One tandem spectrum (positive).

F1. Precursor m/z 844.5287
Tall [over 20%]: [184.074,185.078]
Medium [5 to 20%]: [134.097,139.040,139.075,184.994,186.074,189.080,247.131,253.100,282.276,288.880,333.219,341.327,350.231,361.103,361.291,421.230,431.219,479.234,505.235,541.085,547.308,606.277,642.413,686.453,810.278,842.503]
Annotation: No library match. Formula: undetermined. Small ions: 134.097 C9H12N+. It comes off at 7.1 min.

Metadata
Species: Mus musculus
Acquired on: maXis
Method: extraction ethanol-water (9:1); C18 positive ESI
Sex: female
Genotype: specific pathogen free
Extract: ethanol-water (9:1)
Health: healthy
Dataset: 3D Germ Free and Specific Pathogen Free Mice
Keywords: mouse
Repository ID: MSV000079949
